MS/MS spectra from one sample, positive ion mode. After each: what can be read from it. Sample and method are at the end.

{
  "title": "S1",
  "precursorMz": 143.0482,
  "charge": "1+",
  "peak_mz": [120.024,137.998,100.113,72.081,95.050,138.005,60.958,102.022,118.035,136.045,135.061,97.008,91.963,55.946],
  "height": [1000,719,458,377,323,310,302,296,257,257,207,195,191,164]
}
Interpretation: Mass differences fit C2H6O to 97.008. By mass alone: 95.050 C6H7O+. No confident formula. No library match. Eluted at 1003 s. Collision energy 35.

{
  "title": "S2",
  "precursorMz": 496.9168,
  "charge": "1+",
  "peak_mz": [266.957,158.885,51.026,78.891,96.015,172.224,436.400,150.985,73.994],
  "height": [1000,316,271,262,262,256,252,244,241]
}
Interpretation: Reads as inorganic or metal-containing ion. A better scan would help confirm this. (p = 0.78). Eluted at 1024 s. Collision energy 35.

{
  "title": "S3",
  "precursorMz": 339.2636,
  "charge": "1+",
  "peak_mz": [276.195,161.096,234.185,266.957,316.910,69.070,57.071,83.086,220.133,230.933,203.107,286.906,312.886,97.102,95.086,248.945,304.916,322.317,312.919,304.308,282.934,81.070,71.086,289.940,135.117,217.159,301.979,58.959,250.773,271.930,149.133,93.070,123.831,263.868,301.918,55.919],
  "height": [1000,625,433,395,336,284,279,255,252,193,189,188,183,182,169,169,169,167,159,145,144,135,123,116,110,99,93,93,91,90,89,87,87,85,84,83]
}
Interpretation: Ion formula probably C19H35N2O3+. Eluted at 1009 s. Collision energy 35.

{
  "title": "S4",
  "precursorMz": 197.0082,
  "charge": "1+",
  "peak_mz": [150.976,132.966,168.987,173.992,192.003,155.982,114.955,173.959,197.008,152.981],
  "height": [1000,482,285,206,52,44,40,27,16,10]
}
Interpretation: Reads as inorganic or metal-containing ion. (p = 0.80). Eluted at 1021 s. Collision energy 35.

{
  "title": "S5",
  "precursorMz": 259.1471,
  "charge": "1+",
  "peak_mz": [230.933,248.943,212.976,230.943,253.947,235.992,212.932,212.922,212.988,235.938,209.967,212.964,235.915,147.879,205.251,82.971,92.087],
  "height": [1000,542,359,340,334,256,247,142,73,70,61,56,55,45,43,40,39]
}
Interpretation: Reads as inorganic or metal-containing ion. (p = 0.80). Eluted at 1030 s. Collision energy 35.

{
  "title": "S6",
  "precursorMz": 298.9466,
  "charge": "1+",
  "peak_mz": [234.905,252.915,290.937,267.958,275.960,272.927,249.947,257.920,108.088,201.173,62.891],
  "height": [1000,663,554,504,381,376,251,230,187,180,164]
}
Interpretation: Reads as inorganic or metal-containing ion. (p = 0.65). Eluted at 1013 s. Collision energy 35.

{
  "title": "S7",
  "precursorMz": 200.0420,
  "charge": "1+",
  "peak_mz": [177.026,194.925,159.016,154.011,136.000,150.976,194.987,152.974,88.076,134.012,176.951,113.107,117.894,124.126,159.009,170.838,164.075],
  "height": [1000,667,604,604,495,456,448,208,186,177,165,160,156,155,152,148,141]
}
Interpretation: No confident formula. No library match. The spectrum may be mixed. Eluted at 1011 s. Collision energy 35.

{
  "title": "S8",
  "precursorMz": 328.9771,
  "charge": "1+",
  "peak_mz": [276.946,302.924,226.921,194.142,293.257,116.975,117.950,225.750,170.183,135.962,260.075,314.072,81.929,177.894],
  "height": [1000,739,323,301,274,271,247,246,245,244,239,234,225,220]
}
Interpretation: Reads as inorganic or metal-containing ion. (p = 0.65). Eluted at 1031 s. Collision energy 35.

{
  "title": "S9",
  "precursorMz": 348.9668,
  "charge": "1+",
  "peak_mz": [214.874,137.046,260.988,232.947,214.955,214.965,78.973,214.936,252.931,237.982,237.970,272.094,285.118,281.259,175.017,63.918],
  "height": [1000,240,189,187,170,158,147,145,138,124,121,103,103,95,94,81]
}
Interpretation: Reads as inorganic or metal-containing ion. (p = 0.65). Eluted at 1025 s. Collision energy 35.

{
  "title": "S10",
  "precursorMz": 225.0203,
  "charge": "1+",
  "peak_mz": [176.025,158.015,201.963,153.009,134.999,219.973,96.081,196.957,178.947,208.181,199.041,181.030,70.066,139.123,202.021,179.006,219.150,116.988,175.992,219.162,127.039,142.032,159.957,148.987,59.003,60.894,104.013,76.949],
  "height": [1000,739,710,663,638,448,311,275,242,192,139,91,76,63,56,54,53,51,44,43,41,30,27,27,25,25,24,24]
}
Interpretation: No confident formula. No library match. Eluted at 1008 s. Collision energy 35.

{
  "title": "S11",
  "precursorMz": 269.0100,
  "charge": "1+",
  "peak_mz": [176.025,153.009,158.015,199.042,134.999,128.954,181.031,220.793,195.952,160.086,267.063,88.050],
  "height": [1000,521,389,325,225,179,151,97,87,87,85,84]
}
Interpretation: Reads as metal adduct ion. (p = 0.51). Eluted at 1016 s. Collision energy 35.

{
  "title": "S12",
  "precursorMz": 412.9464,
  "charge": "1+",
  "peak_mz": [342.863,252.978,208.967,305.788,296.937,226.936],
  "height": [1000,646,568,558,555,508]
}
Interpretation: Reads as inorganic or metal-containing ion. (p = 0.65). Eluted at 1025 s. Collision energy 35.

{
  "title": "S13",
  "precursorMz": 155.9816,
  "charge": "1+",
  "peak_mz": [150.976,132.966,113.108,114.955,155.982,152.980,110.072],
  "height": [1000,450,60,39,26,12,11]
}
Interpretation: Reads as inorganic or metal-containing ion. (p = 0.80). Eluted at 1003 s. Collision energy 35.

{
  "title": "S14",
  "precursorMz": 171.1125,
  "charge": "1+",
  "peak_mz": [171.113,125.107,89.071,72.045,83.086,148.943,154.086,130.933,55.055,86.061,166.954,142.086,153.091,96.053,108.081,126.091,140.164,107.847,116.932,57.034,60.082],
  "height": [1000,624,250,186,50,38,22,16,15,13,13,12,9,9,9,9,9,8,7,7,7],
  "ann": ["precursor","C7H13N2+ loss of CH2O2","C3H9N2O+ loss of C5H6O","C3H6NO+ loss of C5H9NO","C6H11+ loss of C2H4N2O2","","","","","","","","","","","","","","","",""]
}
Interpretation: Ion C8H15N2O2+, likely [M+H]+ of C8H14N2O2; structure open. Likely class: Carboxylic acids and derivatives. (p = 0.84) The spectrum may be mixed. Eluted at 1009 s. Collision energy 35.

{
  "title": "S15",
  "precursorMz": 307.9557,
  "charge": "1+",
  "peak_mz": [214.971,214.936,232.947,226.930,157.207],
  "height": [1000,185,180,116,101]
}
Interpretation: Reads as inorganic or metal-containing ion. (p = 0.80). Eluted at 1021 s. Collision energy 35.

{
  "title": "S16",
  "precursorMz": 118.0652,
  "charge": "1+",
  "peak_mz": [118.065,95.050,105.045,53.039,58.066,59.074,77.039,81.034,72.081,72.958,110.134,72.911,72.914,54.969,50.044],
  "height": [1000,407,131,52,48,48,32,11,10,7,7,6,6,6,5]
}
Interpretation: Ion formula probably C8H8N+. Eluted at 1004 s. Collision energy 35.

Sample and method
Acquired on: Q Exactive
Method: HILIC positive mode DDA
Treatment: 13C7,15N-labelled homarine
Dose: 90 nM
Latitude and longitude as deposited: 48.15 N, 123.01 W
Setting: Puget Sound seawater, 8 m depth, summer
Time: 96 hours
Material: marine particulate matter on filter
Title: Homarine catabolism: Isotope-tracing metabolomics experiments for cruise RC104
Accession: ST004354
